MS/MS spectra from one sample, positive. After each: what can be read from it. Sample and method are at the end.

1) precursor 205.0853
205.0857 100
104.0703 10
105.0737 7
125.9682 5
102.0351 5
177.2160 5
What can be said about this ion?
Ion formula probably C12H13O3+. This scan alone may not settle the call. Retention 777 s.

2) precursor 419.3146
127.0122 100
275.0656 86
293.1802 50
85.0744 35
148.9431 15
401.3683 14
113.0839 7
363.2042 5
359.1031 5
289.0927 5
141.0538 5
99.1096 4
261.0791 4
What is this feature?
The ion is C26H43O4+. This scan alone may not settle the call. Some main peaks are unassigned, so the spectrum may be mixed. Retention 790 s.

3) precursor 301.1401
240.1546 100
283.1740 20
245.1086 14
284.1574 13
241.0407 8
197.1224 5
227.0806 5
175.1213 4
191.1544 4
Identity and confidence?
Ion formula probably C16H22NaO4+. This scan alone may not settle the call. Retention 768 s.

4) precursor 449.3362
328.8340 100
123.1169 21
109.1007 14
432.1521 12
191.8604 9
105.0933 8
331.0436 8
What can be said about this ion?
Ion formula probably C26H45N2O4+. This scan alone may not settle the call. Retention 765 s.

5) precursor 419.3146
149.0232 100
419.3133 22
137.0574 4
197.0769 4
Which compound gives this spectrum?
C26H43O4+; most likely C26H42O4 as [M+H]+. No structure assigned. Likely class: Benzene and substituted derivatives. Retention 789 s.
Candidates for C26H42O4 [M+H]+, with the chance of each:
  12% Diisononyl phthalate, CC(C)CCCCCCOC(=O)c1ccccc1C(=O)OCCCCCCC(C)C
  8% CCCCC(C)COC(=O)c1ccccc1C(=O)OCCC(C)CC(C)CCCC
  7% Dinonyl phthalate, CCCCCCCCCOC(=O)c1ccccc1C(=O)OCCCCCCCCC
  6% Octyl decyl phthalate, CCCCCCCCCCOC(=O)c1ccccc1C(=O)OCCCCCCCC
  4% 1-O-heptyl 2-O-(9-methyldecyl) benzene-1,2-dicarboxylate, CCCCCCCOC(=O)c1ccccc1C(=O)OCCCCCCCCC(C)C
  63% other
Annotated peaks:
  m/z 149.0232 C8H5O3+
  m/z 419.3133 precursor

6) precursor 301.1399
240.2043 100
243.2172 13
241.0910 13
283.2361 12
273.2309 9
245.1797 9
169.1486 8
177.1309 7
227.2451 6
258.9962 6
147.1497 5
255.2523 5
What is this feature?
The ion is C16H22NaO4+. Another ion of the same compound would help confirm this. Retention 786 s.

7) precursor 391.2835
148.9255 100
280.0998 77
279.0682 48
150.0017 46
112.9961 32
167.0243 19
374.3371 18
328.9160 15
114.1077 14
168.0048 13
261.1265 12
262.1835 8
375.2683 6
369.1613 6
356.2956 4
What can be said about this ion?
The ion is C24H39O4+. This scan alone may not settle the call. Some main peaks are unassigned, so the spectrum may be mixed. Retention 793 s.

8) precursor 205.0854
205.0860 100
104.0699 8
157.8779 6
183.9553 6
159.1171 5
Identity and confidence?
Ion formula probably C12H13O3+. Retention 786 s.

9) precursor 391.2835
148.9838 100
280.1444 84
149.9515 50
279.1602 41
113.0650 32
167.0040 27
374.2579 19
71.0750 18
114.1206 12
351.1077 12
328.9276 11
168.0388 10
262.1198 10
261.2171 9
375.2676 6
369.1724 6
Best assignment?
The ion is C24H39O4+. This scan alone may not settle the call. Some main peaks are unassigned, so the spectrum may be mixed. Retention 774 s.

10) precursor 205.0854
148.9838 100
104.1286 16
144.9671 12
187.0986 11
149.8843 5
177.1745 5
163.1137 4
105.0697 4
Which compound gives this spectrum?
Ion formula probably C12H13O3+. This scan alone may not settle the call. Some main peaks are unassigned, so the spectrum may be mixed. Retention 768 s.

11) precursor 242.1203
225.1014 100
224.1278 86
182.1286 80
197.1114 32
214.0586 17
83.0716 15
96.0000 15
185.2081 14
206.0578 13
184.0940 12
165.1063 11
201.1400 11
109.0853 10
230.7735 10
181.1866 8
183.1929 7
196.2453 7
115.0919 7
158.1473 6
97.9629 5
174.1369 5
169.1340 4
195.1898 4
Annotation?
Ion formula probably C12H20NO2S+. This scan alone may not settle the call. Some main peaks are unassigned, so the spectrum may be mixed. Retention 781 s.

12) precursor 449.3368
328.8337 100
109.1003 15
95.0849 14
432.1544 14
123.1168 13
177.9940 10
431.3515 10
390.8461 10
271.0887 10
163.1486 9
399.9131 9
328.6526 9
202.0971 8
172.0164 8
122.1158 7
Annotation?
Ion formula probably C26H45N2O4+. This scan alone may not settle the call. Retention 774 s.

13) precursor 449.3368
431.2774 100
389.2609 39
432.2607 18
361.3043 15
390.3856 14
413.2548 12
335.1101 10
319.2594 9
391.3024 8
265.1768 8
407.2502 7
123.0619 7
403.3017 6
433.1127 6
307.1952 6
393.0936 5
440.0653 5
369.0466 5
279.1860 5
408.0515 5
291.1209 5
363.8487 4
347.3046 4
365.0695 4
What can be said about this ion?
Ion formula probably C26H45N2O4+. This scan alone may not settle the call. Some main peaks are unassigned, so the spectrum may be mixed. Retention 775 s.

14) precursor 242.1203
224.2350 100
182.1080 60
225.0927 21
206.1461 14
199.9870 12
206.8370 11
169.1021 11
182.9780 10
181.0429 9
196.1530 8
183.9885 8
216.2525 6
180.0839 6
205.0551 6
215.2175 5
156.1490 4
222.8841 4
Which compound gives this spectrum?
Ion formula probably C12H20NO2S+. This scan alone may not settle the call. Some main peaks are unassigned, so the spectrum may be mixed. Retention 772 s.

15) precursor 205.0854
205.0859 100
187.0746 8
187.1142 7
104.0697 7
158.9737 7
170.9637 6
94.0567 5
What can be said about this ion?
Ion formula probably C12H13O3+. Retention 768 s.

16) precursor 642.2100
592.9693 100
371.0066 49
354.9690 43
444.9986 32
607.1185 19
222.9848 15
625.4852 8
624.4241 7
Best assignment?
Reads as siloxane background ion. This scan alone may not settle the call. Retention 782 s.

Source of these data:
Sample origin: Homo sapiens
Instrument: LTQ Velos ETD
Run details: material: blood plasma; method: LC-MS/MS lipidomics, positive mode; clinical group: undiagnosed disease network participant (proband or relative)
Dataset: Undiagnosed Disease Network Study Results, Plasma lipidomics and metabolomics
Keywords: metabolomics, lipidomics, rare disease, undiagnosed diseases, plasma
